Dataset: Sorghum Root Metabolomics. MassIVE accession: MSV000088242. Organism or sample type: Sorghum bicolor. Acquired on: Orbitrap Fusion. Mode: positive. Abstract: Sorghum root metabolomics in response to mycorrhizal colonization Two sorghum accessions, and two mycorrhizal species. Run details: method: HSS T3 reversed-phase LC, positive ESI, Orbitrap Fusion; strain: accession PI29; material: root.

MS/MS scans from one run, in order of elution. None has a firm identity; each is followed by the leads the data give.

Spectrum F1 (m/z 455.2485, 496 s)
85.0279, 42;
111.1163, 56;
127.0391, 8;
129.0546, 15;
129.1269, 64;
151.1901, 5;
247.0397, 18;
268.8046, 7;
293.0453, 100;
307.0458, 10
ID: Likely formula C20H38O11 ([M+H]+, ion C20H39O11+).
Annotated peaks: 85.0279 C4H5O2+; 111.1163 C8H15+; 127.0391 C6H7O3+; 129.0546 C6H9O3+; 129.1269 C8H17O+

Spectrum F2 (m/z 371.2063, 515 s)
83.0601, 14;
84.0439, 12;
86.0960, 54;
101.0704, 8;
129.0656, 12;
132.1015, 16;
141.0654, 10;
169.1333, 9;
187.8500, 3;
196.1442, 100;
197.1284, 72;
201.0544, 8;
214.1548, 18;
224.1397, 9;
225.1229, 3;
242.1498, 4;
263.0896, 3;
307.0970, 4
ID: Small ions: 169.1333 C9H17N2O+, 141.0654 C6H9N2O2+, 132.1015 C6H14NO2+, 129.0656 C5H9N2O2+, 101.0704 C4H9N2O+, 86.0960 C5H12N+, 84.0439 C4H6NO+, 83.0601 C4H7N2+. Possible markers: 86.0960 (leucine or isoleucine immonium). No formula scored well. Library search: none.

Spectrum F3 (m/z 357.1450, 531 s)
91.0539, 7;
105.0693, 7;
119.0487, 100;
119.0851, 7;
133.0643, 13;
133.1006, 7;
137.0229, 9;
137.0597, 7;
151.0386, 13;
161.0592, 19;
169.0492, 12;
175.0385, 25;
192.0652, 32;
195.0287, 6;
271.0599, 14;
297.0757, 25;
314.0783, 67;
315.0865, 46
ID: Ion formula probably C19H21N2O5+. This scan alone may not settle the call.
Ranked candidates for C19H20N2O5 [M+H]+: NC(Cc1ccc(C(=O)NC(Cc2ccccc2)C(=O)O)cc1)C(=O)O (in silico) (0.11); none of these (0.89)
Annotated peaks: 91.0539 C7H7+; 105.0693 C8H9+; 119.0487 C8H7O+; 119.0851 C9H11+; 133.0643 C9H9O+; 133.1006 C10H13+; 137.0229 C7H5O3+; 137.0597 C8H9O2+; 151.0386 C8H7O3+; 161.0592 C10H9O2+; 169.0492 C8H9O4+; 175.0385 C10H7O3+; 192.0652 C10H10NO3+; 195.0287 C9H7O5+; 271.0599 C15H11O5+; 297.0757 C17H13O5+

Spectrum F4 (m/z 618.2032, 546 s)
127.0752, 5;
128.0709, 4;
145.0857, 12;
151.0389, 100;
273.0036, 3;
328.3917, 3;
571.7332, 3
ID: Tentative formulas, best first: C26H36NO16+ 0.78. If right, neutral C26H32O16, [M+NH4]+. Under C26H36NO16+: main product ions: 151.0389 C8H7O3+, 145.0857 C7H13O3+, 127.0752 C7H11O2+. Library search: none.

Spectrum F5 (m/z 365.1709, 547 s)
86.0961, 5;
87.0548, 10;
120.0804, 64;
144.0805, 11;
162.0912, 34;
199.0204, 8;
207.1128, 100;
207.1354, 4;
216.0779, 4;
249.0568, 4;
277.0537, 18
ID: Ion formula probably C18H25N2O6+.
Annotated peaks: 86.0961 C5H12N+; 87.0548 C3H7N2O+; 120.0804 C8H10N+; 144.0805 C10H10N+; 162.0912 C10H12NO+; 207.1128 C11H15N2O2+

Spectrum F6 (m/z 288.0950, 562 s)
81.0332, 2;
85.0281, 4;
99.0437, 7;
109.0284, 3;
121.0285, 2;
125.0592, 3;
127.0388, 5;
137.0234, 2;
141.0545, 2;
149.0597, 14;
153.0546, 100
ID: Small ions: 153.0546 C8H9O3+, 99.0437 C5H7O2+. No formula scored well. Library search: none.

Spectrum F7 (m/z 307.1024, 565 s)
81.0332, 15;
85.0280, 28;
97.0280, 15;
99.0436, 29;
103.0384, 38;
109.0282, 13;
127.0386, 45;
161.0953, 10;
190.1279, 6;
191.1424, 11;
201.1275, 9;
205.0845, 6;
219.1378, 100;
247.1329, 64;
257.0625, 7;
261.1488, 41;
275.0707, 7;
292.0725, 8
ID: Composition C12H19O9+; not identified further. This scan alone may not settle the call. Some main peaks are unassigned, so the spectrum may be mixed.

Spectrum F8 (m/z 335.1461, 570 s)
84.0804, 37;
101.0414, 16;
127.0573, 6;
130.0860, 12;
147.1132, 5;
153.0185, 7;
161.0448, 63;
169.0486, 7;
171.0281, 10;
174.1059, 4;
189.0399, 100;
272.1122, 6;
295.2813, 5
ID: [M+H]+ of C14H26N2O3S2, probably Lipoyllysine, NC(CCCCNC(=O)CCCCC1CCSS1)C(=O)O. Likely class: Dithiolanes.
Ranked candidates for C14H26N2O3S2 [M+H]+: Lipoyllysine, NC(CCCCNC(=O)CCCCC1CCSS1)C(=O)O (0.72); 6-amino-2-[5-(dithiolan-3-yl)pentanoylamino]hexanoic acid, NCCCCC(NC(=O)CCCCC1CCSS1)C(=O)O (0.04); none of these (0.24)
Annotated peaks: 84.0804 C5H10N+; 101.0414 C5H9S+; 127.0573 C7H11S+; 130.0860 C6H12NO2+; 147.1132 C6H15N2O2+; 161.0448 C7H13S2+; 189.0399 C8H13OS2+; 272.1122 C13H22NOS2+

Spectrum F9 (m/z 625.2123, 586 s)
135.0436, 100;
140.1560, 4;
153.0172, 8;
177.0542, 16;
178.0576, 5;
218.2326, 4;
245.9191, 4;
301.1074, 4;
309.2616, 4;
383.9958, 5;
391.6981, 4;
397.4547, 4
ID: Likely formula C29H36O15 ([M+H]+, ion C29H37O15+).
Annotated peaks: 135.0436 C8H7O2+; 153.0172 C7H5O4+; 177.0542 C10H9O3+

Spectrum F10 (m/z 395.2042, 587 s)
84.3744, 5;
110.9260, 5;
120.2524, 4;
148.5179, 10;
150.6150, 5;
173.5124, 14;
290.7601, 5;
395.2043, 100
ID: Composition C19H32NaO7+; not identified further. Another ion of the same compound would help confirm this.

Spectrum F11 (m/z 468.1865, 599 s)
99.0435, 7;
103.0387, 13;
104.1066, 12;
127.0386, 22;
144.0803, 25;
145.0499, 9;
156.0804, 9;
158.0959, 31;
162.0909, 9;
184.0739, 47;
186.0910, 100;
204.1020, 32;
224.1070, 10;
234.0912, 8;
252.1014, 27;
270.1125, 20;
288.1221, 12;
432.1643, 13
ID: Losses from the precursor: 2 H2O to 432.1643, C6H12O6 to 288.1221, C12H20O10 to 144.0803. Small ions: 158.0959 C11H12N+, 156.0804 C11H10N+, 145.0499 C7H5N4+, 144.0803 C10H10N+, 127.0386 C6H7O3+, 104.1066 C5H14NO+, 103.0387 C4H7O3+, 99.0435 C5H7O2+. No formula scored well. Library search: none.

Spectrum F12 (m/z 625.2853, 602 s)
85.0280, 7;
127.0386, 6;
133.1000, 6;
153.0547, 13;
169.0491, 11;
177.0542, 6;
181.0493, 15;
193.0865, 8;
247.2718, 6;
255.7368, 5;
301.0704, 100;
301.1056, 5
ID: Small ions: 169.0491 C8H9O4+, 127.0386 C6H7O3+, 85.0280 C4H5O2+. No formula scored well. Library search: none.

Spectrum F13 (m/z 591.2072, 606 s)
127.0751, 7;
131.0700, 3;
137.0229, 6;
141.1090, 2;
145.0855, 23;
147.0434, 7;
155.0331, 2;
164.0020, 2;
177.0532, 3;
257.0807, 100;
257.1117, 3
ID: Ion formula probably C29H35O13+.
Annotated peaks: 127.0751 C7H11O2+; 137.0229 C7H5O3+; 145.0855 C7H13O3+; 147.0434 C9H7O2+; 257.0807 C15H13O4+

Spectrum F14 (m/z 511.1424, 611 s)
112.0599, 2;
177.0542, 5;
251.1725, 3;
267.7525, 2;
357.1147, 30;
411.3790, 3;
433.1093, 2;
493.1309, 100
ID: Losses from the precursor: H2O to 493.1309. Tentative formulas, best first: C21H28NaO13+ 0.84. If right, neutral C21H28O13, [M+Na]+. Under C21H28NaO13+: assigned ions: 493.1309 C21H26NaO12+, 357.1147 C14H22NaO9+, 177.0542 C10H9O3+. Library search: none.

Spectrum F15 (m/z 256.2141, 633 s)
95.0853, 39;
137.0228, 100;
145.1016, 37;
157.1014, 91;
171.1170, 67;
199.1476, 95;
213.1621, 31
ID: Composition C19H27+; not identified further. Likely class: Steroids and steroid derivatives. The selected precursor is its M+1 isotope peak.
